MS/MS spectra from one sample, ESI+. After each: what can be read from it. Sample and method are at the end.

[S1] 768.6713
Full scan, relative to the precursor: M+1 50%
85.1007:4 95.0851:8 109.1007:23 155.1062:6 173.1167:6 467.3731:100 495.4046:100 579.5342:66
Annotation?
Ion formula probably C46H90NO7+. Observed at 599 s. CE 35.
Peak formulas, by exact mass: m/z 95.0851 C7H11+; m/z 109.1007 C8H13+; m/z 155.1062 C9H15O2+; m/z 173.1167 C9H17O3+; m/z 467.3731 C28H51O5+; m/z 495.4046 C30H55O5+; m/z 579.5342 C37H71O4+

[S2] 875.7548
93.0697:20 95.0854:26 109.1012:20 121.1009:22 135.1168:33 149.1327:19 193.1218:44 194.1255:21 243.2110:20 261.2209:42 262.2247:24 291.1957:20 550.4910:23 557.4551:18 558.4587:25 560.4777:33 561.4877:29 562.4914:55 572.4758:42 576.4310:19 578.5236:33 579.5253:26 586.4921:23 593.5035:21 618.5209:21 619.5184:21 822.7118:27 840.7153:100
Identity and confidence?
Mass differences fit H2O + NH3 to 840.7153. Small ions: 149.1327 C11H17+, 135.1168 C10H15+, 121.1009 C9H13+, 109.1012 C8H13+, 95.0854 C7H11+, 93.0697 C7H9+. Observed at 593 s. CE 35.

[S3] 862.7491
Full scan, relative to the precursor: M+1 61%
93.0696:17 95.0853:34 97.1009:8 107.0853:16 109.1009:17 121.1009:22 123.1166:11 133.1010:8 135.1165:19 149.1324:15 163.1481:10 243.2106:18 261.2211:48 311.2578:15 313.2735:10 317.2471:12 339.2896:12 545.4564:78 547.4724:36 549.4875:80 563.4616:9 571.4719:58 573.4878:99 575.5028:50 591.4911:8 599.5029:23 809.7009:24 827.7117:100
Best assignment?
Ion C53H100NO7+, likely [M+NH4]+ of C53H96O7; structure open. Likely class: Glycerolipids. Observed at 602 s. CE 35.
Peak formulas, by exact mass: m/z 93.0696 C7H9+; m/z 95.0853 C7H11+; m/z 97.1009 C7H13+; m/z 107.0853 C8H11+; m/z 109.1009 C8H13+; m/z 121.1009 C9H13+; m/z 123.1166 C9H15+; m/z 135.1165 C10H15+; m/z 149.1324 C11H17+; m/z 163.1481 C12H19+; m/z 243.2106 C18H27+; m/z 261.2211 C18H29O+; m/z 311.2578 C19H35O3+; m/z 313.2735 C19H37O3+; m/z 317.2471 C21H33O2+; m/z 339.2896 C21H39O3+; m/z 545.4564 C35H61O4+; m/z 547.4724 C35H63O4+; m/z 549.4875 C35H65O4+; m/z 573.4878 C37H65O4+; m/z 575.5028 C37H67O4+; m/z 809.7009 C53H93O5+; m/z 827.7117 C53H95O6+

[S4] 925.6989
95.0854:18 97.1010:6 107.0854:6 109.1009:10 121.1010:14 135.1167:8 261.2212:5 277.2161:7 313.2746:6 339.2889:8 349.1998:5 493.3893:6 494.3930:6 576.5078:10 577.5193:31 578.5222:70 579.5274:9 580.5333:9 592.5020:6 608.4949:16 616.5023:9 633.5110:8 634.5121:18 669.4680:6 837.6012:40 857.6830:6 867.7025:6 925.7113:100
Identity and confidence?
Small ions: 135.1167 C10H15+, 121.1010 C9H13+, 109.1009 C8H13+, 107.0854 C8H11+, 97.1010 C7H13+, 95.0854 C7H11+. The spectrum may be mixed. Observed at 598 s. CE 35.

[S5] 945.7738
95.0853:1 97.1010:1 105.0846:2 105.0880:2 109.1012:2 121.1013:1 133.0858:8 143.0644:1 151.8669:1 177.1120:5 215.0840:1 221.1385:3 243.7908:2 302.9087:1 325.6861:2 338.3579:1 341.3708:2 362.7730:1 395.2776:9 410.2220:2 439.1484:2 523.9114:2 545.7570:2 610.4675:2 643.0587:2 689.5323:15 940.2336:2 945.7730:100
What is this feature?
Small ions: 121.1013 C9H13+, 109.1012 C8H13+, 97.1010 C7H13+, 95.0853 C7H11+. The spectrum may be mixed. Observed at 602 s. CE 35.

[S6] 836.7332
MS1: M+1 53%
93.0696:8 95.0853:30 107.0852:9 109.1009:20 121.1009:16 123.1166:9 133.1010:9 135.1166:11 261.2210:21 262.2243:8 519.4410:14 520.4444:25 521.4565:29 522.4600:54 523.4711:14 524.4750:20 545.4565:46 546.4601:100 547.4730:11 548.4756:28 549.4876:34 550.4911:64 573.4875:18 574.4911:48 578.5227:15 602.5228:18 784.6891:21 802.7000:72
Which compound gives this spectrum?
Composition C51H98NO7+; not identified further. Observed at 601 s. CE 35.

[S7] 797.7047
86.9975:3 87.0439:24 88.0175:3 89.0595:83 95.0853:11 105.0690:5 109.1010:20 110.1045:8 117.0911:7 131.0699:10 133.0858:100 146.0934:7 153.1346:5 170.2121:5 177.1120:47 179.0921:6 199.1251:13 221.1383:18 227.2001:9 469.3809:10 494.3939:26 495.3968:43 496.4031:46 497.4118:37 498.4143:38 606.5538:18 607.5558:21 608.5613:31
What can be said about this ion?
Small ions: 131.0699 C6H11O3+, 117.0911 C6H13O2+, 109.1010 C8H13+, 95.0853 C7H11+, 89.0595 C4H9O2+, 87.0439 C4H7O2+. Possible markers: 89.0595 (polyethylene glycol unit). The spectrum may be mixed. Observed at 599 s. CE 35.

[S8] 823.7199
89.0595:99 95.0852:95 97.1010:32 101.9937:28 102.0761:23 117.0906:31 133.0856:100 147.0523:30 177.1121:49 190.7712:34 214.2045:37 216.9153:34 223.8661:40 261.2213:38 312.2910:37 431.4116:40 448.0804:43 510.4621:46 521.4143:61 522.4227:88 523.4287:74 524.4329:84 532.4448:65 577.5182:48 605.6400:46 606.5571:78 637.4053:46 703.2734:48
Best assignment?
Ion formula probably C50H96NO7+. What was isolated is the M+1 isotope of that ion. The spectrum may be mixed. Observed at 596 s. CE 35.

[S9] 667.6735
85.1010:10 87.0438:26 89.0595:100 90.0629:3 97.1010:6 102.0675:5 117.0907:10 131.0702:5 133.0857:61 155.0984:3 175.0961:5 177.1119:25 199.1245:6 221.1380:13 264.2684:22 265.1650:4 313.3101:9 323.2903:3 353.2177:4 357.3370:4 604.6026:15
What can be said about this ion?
Tentatively the lipid Cer 42:1;O2 (C42H83NO3, [M+NH4]+). A better scan would help confirm this. Observed at 599 s. CE 35.
Peak formulas, by exact mass: m/z 85.1010 C6H13+; m/z 87.0438 C4H7O2+; m/z 97.1010 C7H13+; m/z 117.0907 C6H13O2+; m/z 131.0702 C6H11O3+; m/z 264.2684 C18H34N+; m/z 313.3101 C20H41O2+; m/z 357.3370 C22H45O3+; m/z 604.6026 C40H78NO2+

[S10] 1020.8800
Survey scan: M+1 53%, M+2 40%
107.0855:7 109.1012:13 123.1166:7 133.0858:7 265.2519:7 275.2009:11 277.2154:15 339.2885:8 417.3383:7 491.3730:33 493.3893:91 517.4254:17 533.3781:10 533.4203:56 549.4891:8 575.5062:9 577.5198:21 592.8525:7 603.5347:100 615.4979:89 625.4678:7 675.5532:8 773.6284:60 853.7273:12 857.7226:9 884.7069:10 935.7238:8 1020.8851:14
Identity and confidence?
Small ions: 123.1166 C9H15+, 109.1012 C8H13+, 107.0855 C8H11+. Observed at 601 s. CE 35.

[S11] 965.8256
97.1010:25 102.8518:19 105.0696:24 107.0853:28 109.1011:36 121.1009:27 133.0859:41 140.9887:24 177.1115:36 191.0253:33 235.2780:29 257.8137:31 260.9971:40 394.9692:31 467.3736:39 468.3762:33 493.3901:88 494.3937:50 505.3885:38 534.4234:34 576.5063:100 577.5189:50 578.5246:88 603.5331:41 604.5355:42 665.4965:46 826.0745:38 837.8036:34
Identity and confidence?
Small ions: 121.1009 C9H13+, 109.1011 C8H13+, 107.0853 C8H11+, 105.0696 C8H9+, 97.1010 C7H13+. Observed at 598 s. CE 35.

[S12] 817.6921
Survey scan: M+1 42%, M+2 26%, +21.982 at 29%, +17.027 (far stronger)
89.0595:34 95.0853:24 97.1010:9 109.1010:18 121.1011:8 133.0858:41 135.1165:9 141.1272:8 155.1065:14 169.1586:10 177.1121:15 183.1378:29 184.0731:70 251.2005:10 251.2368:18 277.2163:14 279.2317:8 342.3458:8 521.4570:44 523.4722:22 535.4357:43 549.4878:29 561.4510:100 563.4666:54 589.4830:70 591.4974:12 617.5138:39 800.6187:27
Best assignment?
Small ions: 169.1586 C11H21O+, 155.1065 C9H15O2+, 141.1272 C9H17O+, 135.1165 C10H15+, 121.1011 C9H13+, 109.1010 C8H13+, 97.1010 C7H13+, 95.0853 C7H11+, 89.0595 C4H9O2+. Possible markers: 89.0595 (polyethylene glycol unit). Observed at 602 s. CE 35.

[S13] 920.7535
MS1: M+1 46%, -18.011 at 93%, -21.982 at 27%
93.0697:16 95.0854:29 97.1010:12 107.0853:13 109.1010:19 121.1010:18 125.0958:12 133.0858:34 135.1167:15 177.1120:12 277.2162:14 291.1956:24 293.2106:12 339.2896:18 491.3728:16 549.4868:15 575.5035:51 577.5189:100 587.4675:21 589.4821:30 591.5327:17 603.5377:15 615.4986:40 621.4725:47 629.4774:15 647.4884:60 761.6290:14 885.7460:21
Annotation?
Small ions: 135.1167 C10H15+, 125.0958 C8H13O+, 121.1010 C9H13+, 109.1010 C8H13+, 107.0853 C8H11+, 97.1010 C7H13+, 95.0854 C7H11+, 93.0697 C7H9+. Observed at 599 s. CE 35.

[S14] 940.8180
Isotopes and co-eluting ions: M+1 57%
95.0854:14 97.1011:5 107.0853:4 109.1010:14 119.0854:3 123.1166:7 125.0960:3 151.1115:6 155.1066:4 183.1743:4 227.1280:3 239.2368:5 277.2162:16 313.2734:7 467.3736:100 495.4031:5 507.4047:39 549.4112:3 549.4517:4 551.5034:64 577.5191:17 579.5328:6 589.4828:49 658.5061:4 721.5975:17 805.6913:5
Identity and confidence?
Small ions: 151.1115 C10H15O+, 123.1166 C9H15+, 109.1010 C8H13+, 95.0854 C7H11+. Observed at 596 s. CE 35.

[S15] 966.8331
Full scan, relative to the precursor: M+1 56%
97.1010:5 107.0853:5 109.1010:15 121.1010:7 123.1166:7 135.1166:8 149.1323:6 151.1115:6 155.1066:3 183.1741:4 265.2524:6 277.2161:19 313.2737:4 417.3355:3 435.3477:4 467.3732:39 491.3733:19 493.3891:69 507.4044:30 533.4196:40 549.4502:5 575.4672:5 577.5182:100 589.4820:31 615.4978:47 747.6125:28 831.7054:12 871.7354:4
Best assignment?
Small ions: 151.1115 C10H15O+, 149.1323 C11H17+, 135.1166 C10H15+, 123.1166 C9H15+, 121.1010 C9H13+, 109.1010 C8H13+, 97.1010 C7H13+. Observed at 602 s. CE 35.

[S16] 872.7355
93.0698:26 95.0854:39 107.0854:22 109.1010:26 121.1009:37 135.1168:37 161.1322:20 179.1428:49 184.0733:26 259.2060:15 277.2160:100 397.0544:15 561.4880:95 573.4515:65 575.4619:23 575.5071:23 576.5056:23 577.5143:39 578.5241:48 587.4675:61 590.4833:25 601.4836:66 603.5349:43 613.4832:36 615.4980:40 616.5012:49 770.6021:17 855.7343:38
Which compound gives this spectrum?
Ion C54H98NO7+, likely [M+NH4]+ of C54H94O7; structure open. Likely class: Glycerolipids. Observed at 601 s. CE 35.
Peak formulas, by exact mass: m/z 93.0698 C7H9+; m/z 95.0854 C7H11+; m/z 107.0854 C8H11+; m/z 109.1010 C8H13+; m/z 121.1009 C9H13+; m/z 135.1168 C10H15+; m/z 161.1322 C12H17+; m/z 179.1428 C12H19O+; m/z 184.0733 C9H12O4+•; m/z 259.2060 C18H27O+; m/z 277.2160 C18H29O2+; m/z 561.4880 C36H65O4+; m/z 573.4515 C36H61O5+; m/z 587.4675 C37H63O5+; m/z 601.4836 C38H65O5+; m/z 603.5349 C39H71O4+; m/z 613.4832 C39H65O5+; m/z 615.4980 C39H67O5+; m/z 770.6021 C48H82O7+•

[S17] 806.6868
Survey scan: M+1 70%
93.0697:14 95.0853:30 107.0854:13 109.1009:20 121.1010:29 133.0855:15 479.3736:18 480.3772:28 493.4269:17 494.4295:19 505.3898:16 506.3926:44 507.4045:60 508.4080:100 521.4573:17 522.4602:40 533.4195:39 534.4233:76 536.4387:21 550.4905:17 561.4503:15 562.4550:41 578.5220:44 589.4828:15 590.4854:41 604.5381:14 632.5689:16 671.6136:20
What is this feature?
Small ions: 121.1010 C9H13+, 109.1009 C8H13+, 107.0854 C8H11+, 95.0853 C7H11+, 93.0697 C7H9+. Observed at 595 s. CE 35.

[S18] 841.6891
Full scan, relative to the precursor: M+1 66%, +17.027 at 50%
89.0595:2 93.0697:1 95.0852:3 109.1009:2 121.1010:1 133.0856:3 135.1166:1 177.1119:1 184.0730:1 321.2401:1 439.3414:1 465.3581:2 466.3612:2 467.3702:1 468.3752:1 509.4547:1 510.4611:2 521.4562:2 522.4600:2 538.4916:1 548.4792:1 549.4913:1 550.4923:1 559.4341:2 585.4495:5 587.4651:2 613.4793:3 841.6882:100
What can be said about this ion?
Ion formula probably C51H94NaO7+. Observed at 600 s. CE 35.
Peak formulas, by exact mass: m/z 93.0697 C7H9+; m/z 95.0852 C7H11+; m/z 109.1009 C8H13+; m/z 121.1010 C9H13+; m/z 135.1166 C10H15+; m/z 184.0730 C9H12O4+•; m/z 321.2401 C18H34NaO3+; m/z 439.3414 C26H47O5+; m/z 465.3581 C28H49O5+; m/z 521.4562 C33H61O4+; m/z 585.4495 C35H62NaO5+; m/z 613.4793 C37H66NaO5+; m/z 841.6882 precursor

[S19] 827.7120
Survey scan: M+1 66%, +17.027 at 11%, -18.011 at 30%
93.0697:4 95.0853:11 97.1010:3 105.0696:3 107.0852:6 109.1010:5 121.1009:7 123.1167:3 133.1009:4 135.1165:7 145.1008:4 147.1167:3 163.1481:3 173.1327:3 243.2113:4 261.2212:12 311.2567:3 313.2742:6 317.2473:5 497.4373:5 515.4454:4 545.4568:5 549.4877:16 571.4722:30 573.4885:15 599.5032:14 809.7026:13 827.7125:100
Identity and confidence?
Ion C53H95O6+, likely [M+H]+ of C53H94O6; structure open. Likely class: Glycerolipids. Observed at 602 s. CE 35.
Peak formulas, by exact mass: m/z 93.0697 C7H9+; m/z 95.0853 C7H11+; m/z 97.1010 C7H13+; m/z 105.0696 C8H9+; m/z 107.0852 C8H11+; m/z 109.1010 C8H13+; m/z 121.1009 C9H13+; m/z 123.1167 C9H15+; m/z 135.1165 C10H15+; m/z 145.1008 C11H13+; m/z 147.1167 C11H15+; m/z 163.1481 C12H19+; m/z 173.1327 C13H17+; m/z 243.2113 C18H27+; m/z 261.2212 C18H29O+; m/z 311.2567 C19H35O3+; m/z 313.2742 C19H37O3+; m/z 317.2473 C21H33O2+; m/z 515.4454 C34H59O3+; m/z 545.4568 C35H61O4+; m/z 549.4877 C35H65O4+; m/z 571.4722 C37H63O4+; m/z 573.4885 C37H65O4+; m/z 599.5032 C39H67O4+; m/z 809.7026 C53H93O5+; m/z 827.7125 precursor

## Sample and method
Sample origin: Homo sapiens
Mass spectrometer: Obitrap ID-X Tribrid
Study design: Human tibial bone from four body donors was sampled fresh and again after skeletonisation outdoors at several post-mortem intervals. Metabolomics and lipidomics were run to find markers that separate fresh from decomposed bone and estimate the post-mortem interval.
Sample metadata: decomposition stage: Fresh; time: 2-10 days (fresh, pre-placement); material: tibial bone; method: reversed-phase C18, positive ESI, lipidomics; clinical group: deceased body donor
Dataset: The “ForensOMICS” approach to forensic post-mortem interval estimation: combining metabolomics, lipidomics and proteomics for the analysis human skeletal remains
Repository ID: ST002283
